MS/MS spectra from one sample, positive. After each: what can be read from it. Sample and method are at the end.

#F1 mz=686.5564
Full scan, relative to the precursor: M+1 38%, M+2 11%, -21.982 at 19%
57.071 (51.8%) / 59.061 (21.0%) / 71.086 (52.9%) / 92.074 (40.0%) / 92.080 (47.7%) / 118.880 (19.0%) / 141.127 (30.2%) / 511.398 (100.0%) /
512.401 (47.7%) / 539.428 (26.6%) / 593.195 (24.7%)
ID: Ion C39H76NO8+, likely [M+NH4]+ of C39H72O8; structure open. RT 592 s. Collision energy 30.

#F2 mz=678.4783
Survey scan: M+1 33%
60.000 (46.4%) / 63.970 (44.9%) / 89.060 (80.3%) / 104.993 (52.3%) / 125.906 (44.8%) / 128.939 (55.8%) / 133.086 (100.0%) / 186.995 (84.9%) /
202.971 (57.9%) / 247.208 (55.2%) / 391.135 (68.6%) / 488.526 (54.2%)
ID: Tentative composition C35H68NO11+. RT 592 s. Collision energy 30.

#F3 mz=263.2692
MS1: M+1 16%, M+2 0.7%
98.976 (3.4%) / 132.138 (100.0%) C7H18NO+ (C7H17NO lost) / 133.142 (8.5%) / 146.154 (15.8%) C8H20NO+ (C6H15NO lost)
ID: Ion C14H35N2O2+, likely [2M+H]+ of C7H17NO; structure open. This ion alone may not settle the call. (p = 0.73). RT 593 s. Collision energy 30.

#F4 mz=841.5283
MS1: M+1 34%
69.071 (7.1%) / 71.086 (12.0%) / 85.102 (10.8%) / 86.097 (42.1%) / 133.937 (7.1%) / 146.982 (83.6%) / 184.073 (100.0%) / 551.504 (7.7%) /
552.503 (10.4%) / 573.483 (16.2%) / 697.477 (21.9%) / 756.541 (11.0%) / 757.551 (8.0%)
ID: Fragments with one fitting formula: 86.097 C5H12N+, 85.102 C6H13+. RT 593 s. Collision energy 30.

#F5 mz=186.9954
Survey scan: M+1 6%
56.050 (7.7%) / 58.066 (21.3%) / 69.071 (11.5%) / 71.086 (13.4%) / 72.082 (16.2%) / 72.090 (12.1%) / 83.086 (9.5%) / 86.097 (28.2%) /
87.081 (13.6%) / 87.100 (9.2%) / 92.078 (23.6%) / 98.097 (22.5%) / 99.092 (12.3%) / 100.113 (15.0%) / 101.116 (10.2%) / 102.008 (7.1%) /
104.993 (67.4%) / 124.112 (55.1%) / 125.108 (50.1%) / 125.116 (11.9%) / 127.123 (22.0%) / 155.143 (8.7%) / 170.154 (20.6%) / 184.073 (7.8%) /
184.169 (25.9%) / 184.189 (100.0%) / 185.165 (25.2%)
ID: No confident match or formula. RT 593 s. Collision energy 30.

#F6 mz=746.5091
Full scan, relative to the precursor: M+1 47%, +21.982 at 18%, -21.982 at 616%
67.055 (11.3%) C5H7+ / 69.071 (8.0%) C5H9+ / 79.055 (7.2%) C6H7+ / 81.070 (9.2%) C6H9+ / 83.086 (4.9%) C6H11+ / 85.102 (3.8%) / 86.097 (5.5%) C5H12N+ / 91.055 (4.6%) C7H7+ /
92.078 (10.2%) / 93.070 (9.8%) C7H9+ / 95.086 (12.7%) C7H11+ / 97.066 (5.5%) C6H9O+ / 107.086 (6.6%) C8H11+ / 109.101 (5.1%) C8H13+ / 119.085 (4.2%) C9H11+ / 120.966 (49.0%) /
121.101 (6.5%) C9H13+ / 121.141 (3.2%) / 123.117 (4.5%) C9H15+ / 124.943 (3.7%) / 135.117 (5.9%) C10H15+ / 145.998 (4.0%) C2H6NNaO3P+ / 164.008 (40.9%) C2H8NNaO4P+ / 176.993 (5.8%) C3H7NaO5P+ /
184.073 (100.0%) / 185.077 (8.7%) / 279.268 (12.5%) / 342.653 (3.8%) / 385.274 (5.4%) C25H37O3+ / 463.220 (8.2%) / 583.515 (5.5%) / 605.488 (15.9%) /
606.494 (7.3%) / 703.468 (27.9%) / 704.466 (9.9%) C38H68NNaO7P+ (C3H6 lost)
ID: Tentative composition C41H74NNaO7P+. (p = 0.72). RT 595 s. Collision energy 30.

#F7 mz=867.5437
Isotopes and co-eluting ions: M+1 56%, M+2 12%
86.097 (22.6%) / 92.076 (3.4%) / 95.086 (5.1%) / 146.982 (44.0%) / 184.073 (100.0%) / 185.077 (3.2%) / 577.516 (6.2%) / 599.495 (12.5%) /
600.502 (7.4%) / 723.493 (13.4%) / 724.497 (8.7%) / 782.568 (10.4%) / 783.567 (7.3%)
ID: Fragments with one fitting formula: 95.086 C7H11+, 86.097 C5H12N+. RT 595 s. Collision energy 30.

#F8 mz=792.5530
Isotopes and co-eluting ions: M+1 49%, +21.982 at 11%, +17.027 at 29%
81.071 (3.3%) / 86.097 (8.6%) C5H12N+ / 95.086 (3.2%) / 184.073 (100.0%) C5H15NO4P+ / 185.077 (3.2%) / 651.534 (5.1%)
ID: Tentative composition C45H79NO8P+. Likely class: Glycerophospholipids. (p = 0.85). RT 596 s. Collision energy 30.

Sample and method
Organism: Homo sapiens
MS platform: Thermo Q Exactive Orbitrap
This injection: material: cultured cells; strain: mobilized peripheral blood CD34+ cells; group: mPB-CD34+; chromatography: Reversed phase; ACQUITY UPLC HSS T3 (150 x 2.1mm,1.8um)
Title: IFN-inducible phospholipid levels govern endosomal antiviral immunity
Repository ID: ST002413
